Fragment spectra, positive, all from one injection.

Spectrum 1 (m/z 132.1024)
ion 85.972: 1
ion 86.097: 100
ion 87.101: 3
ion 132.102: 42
Likely formula C6H13NO2 ([M+H]+, ion C6H14NO2+). Confidence 0.84. Retention time: 0.4 min.
Candidates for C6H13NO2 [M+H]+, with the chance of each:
Isoleucine, CCC(C)C(N)C(=O)O: 0.27
Leucine, CC(C)CC(N)C(=O)O: 0.05
other: 0.68
Annotated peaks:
86.097 C5H12N+ loss of CH2O2
132.102 C6H14NO2+ (precursor)

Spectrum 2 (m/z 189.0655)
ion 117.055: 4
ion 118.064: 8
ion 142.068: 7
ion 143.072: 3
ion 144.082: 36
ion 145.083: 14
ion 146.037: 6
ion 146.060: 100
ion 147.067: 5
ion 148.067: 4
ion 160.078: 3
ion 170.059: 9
Likely formula C10H8N2O2 ([M+H]+, ion C10H9N2O2+). A better scan would help confirm this. Confidence 0.83. Retention time: 1.4 min.
Candidates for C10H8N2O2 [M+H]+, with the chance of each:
1,2-bis(isocyanatomethyl)benzene, O=C=NCc1ccccc1CN=C=O: 0.17
1,3-bis(isocyanatomethyl)benzene, O=C=NCc1cccc(CN=C=O)c1: 0.12
other: 0.71
Annotated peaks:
118.064 C8H8N+ loss of C2HNO2
146.060 C9H8NO+ loss of HNCO

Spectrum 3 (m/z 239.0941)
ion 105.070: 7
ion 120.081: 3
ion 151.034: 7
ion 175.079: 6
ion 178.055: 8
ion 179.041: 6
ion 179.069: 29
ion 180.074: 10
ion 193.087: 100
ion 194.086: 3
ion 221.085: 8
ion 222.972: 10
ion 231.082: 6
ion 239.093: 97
Likely formula C12H14O5 ([M+H]+, ion C12H15O5+). A better scan would help confirm this. Confidence 0.91. Retention time: 2.7 min.
Candidates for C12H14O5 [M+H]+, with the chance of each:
3-carboxy-4-methyl-5-propylene-2-furanpropanoic acid, CC=Cc1oc(CCC(=O)O)c(C(=O)O)c1C: 0.32
3,4-dimethyl-5-carboxyethyl-2-furanacrylic acid, Cc1c(C=CC(=O)O)oc(CCC(=O)O)c1C: 0.13
CC1=CC(=O)C(CC(=O)O)(CC(=O)O)C(C)=C1: 0.03
CC1=CC=C(C)C(CC(=O)O)(CC(=O)O)C1=O: 0.03
other: 0.49
Annotated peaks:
105.070 C8H9+
179.069 C10H11O3+ loss of C2H4O2
193.087 C11H13O3+ loss of CH2O2
239.093 C12H15O5+ (precursor)

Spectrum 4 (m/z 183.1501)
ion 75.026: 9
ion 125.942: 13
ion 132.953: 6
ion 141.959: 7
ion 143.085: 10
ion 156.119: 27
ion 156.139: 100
Likely formula C10H18N2O ([M+H]+, ion C10H19N2O+). A better scan would help confirm this. Confidence 0.75. Retention time: 3.0 min.
Annotated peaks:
156.139 C9H18NO+ loss of HCN

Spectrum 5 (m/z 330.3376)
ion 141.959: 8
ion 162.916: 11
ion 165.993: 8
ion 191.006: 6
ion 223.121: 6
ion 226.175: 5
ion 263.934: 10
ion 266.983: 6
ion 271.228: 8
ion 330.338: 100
Ion formula probably C20H44NO2+. A better scan would help confirm this. Retention time: 4.4 min.

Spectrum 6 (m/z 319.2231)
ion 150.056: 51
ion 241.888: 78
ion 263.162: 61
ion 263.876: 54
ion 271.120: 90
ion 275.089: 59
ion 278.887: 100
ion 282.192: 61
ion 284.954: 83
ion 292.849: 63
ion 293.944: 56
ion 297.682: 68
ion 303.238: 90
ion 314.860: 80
Ion formula probably C20H31O3+. A better scan would help confirm this. Retention time: 4.6 min.

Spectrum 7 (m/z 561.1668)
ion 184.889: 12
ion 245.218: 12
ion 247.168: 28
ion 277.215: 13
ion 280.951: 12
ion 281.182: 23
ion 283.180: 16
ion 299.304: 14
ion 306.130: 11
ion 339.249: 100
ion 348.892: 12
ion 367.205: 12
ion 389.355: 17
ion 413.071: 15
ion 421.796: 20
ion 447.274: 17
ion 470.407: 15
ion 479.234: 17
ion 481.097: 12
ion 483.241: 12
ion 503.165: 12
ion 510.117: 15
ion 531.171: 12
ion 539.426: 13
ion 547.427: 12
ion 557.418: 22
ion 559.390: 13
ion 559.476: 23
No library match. Formula candidates: C24H35O11P2+ 0.18. Retention time: 5.6 min.

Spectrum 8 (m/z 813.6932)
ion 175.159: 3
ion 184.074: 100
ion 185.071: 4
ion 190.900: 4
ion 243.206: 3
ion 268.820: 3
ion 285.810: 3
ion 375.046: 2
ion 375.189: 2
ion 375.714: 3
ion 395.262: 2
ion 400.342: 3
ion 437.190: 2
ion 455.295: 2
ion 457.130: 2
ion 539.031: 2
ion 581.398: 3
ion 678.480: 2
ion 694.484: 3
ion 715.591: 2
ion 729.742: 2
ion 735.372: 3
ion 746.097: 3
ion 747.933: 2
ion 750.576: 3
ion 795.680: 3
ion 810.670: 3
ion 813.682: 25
Likely the lipid SM 42:2;O2 (C47H93N2O6P, [M+H]+). A better scan would help confirm this. Confidence 0.79. Retention time: 5.6 min.

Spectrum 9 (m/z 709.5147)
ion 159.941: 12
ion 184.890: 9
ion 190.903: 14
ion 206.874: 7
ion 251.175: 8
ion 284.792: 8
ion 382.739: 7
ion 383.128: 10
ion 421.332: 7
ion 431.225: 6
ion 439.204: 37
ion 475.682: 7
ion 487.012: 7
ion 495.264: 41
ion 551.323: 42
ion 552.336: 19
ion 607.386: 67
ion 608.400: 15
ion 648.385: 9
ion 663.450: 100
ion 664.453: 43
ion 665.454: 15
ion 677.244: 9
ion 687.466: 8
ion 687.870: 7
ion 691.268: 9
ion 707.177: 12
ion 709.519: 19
Ion formula probably C41H74O7P+. Another ion of the same compound would help confirm this. Some main peaks are unassigned, so the spectrum may be mixed. Retention time: 6.3 min.

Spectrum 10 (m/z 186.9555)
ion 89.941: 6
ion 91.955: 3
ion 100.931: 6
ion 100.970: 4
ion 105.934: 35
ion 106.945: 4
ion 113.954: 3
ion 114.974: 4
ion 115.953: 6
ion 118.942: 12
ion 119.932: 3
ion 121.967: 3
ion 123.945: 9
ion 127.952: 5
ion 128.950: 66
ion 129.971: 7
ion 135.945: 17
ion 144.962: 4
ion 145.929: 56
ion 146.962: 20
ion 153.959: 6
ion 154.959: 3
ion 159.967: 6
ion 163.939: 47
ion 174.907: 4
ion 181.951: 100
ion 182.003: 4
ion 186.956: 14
Reads as inorganic or metal-containing ion. Confidence 0.80. Retention time: 7.6 min.

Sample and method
Species: Homo sapiens
Acquired on: maXis
Preparation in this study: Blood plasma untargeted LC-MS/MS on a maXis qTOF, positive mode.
Clinical group: after antibiotics
Time: 000 min after dosing
Material: blood plasma
Method: LC-MS/MS positive mode maXis
Treatment: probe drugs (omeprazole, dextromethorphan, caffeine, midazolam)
Title: INN - Drug Metabolism Blood
Keywords: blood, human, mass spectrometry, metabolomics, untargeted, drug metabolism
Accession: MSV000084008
